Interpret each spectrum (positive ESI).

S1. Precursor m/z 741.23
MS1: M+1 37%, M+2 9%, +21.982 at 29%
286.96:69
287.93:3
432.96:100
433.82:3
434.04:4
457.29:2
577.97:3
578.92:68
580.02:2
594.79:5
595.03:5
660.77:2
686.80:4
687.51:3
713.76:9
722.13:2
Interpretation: Tentative composition C33H41O19+. The call may need more than this one scan. Retention time: 2024 s. CE 35.

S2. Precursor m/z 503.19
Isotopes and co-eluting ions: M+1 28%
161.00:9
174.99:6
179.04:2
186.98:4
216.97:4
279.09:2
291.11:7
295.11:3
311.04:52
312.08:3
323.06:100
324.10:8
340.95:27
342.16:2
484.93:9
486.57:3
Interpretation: Tentative composition C26H31O10+. The call may need more than this one scan. Retention time: 2141 s. CE 35.

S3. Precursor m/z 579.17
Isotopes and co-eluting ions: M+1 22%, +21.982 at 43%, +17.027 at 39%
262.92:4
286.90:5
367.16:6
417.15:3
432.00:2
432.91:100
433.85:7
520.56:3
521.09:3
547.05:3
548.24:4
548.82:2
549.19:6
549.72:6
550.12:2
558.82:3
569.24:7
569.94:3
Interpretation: Tentative composition C27H31O14+. The call may need more than this one scan. Retention time: 2293 s. CE 35.

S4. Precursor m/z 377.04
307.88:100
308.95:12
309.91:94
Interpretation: Tentative composition C15H17Cl3N3O2+. The selected precursor is its M+1 isotope peak. Retention time: 2531 s. CE 35.

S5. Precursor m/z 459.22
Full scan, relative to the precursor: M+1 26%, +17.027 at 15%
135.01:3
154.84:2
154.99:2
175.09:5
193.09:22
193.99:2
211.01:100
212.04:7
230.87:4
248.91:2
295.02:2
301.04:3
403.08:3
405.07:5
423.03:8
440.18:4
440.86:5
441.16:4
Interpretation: Tentative composition C22H35O10+. The call may need more than this one scan. Retention time: 2567 s. CE 35.

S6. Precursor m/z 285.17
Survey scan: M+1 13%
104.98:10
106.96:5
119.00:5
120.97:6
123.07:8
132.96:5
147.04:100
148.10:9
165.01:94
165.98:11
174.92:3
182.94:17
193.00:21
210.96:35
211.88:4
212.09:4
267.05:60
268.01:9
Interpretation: Tentative composition C15H25O5+. The call may need more than this one scan. Retention time: 2620 s. CE 35.

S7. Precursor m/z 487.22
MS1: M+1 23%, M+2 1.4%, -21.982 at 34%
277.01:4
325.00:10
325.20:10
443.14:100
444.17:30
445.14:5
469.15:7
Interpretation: Tentative composition C21H36NaO11+. The call may need more than this one scan. Retention time: 2622 s. CE 35.

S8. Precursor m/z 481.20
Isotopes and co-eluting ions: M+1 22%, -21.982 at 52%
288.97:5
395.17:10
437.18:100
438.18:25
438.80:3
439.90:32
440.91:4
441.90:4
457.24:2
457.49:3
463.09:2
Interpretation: Tentative composition C22H34NaO10+. The call may need more than this one scan. Retention time: 2646 s. CE 35.

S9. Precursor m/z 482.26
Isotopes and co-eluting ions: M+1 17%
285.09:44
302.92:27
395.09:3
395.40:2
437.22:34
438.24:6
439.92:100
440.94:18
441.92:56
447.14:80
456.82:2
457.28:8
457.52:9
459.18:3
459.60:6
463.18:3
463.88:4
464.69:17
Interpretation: Tentative composition C21H40NO11+. The call may need more than this one scan. Retention time: 2699 s. CE 35.

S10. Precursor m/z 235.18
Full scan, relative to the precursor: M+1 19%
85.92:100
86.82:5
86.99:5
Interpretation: Tentative composition C14H23N2O+. The call may need more than this one scan. Retention time: 2926 s. CE 35.

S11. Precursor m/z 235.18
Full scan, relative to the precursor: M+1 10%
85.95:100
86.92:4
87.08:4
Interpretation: Tentative composition C14H23N2O+. The call may need more than this one scan. Retention time: 2981 s. CE 35.

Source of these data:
Organism listed for the study: Lotus japonicus
Instrument: LTQ-FT (Thermo Fisher Scientific)
Sample metadata: tissue: leaf; ecotype: B-129; organism: Lotus japonicus
Study: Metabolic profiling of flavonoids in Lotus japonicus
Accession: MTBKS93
